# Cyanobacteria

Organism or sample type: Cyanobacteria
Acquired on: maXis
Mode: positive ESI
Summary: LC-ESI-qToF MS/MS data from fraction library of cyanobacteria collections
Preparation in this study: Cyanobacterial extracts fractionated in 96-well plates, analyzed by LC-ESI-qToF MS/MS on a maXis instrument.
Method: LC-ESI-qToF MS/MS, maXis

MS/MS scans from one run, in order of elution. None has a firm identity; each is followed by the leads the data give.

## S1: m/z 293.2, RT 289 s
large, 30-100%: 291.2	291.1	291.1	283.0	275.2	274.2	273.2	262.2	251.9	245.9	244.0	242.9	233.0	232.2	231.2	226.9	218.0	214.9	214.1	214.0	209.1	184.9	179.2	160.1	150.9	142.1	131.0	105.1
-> Best ion formula, uncertain: C14H33N2O4+. This scan alone may not settle the call.

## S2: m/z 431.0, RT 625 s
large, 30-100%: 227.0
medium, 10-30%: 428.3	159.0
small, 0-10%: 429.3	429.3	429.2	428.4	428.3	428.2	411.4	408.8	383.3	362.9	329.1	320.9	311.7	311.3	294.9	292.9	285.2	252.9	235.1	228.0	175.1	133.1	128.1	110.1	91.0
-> Likely inorganic or metal-containing ion. This scan alone may not settle the call. (p = 0.69)

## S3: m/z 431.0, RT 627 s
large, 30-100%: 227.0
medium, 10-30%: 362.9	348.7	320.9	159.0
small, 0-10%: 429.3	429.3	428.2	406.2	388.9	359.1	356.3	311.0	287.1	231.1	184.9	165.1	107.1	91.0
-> Likely inorganic or metal-containing ion. This scan alone may not settle the call. (p = 0.60)

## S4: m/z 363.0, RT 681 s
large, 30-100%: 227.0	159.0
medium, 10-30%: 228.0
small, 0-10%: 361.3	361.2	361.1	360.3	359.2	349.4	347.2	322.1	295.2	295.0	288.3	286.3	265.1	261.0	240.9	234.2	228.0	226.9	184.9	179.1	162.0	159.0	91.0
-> Likely inorganic or metal-containing ion. (p = 0.80)

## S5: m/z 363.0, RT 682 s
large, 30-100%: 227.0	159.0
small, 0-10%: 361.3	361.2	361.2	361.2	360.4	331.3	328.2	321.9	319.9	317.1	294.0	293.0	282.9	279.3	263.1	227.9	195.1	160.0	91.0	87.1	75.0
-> Likely inorganic or metal-containing ion. (p = 0.80)

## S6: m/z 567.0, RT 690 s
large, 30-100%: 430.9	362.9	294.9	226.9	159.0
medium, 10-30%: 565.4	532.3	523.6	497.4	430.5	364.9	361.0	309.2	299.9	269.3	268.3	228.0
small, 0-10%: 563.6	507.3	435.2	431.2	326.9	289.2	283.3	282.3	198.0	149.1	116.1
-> Likely inorganic or metal-containing ion. (p = 0.80)

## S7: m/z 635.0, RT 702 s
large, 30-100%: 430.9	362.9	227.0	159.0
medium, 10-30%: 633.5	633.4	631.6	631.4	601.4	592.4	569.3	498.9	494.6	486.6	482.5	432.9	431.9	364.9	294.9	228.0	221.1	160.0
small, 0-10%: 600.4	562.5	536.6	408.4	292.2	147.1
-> Likely inorganic or metal-containing ion. This scan alone may not settle the call. (p = 0.75)

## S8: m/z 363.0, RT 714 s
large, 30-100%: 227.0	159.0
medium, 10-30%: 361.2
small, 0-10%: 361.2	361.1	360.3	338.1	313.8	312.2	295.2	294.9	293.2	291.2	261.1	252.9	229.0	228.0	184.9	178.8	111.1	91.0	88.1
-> Likely inorganic or metal-containing ion. (p = 0.80)

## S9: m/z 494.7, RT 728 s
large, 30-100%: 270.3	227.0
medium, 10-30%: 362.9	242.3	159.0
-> Likely inorganic or metal-containing ion. (p = 0.80)

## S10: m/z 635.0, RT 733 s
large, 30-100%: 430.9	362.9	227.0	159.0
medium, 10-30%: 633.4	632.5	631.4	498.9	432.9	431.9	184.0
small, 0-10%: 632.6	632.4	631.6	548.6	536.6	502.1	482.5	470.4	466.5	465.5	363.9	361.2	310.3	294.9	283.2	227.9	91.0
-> Likely inorganic or metal-containing ion. (p = 0.80)

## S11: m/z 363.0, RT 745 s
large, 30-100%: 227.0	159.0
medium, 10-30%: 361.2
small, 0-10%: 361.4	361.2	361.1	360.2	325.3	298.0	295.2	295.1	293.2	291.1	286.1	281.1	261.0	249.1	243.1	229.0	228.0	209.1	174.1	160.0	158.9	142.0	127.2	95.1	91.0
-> Likely inorganic or metal-containing ion. (p = 0.80)
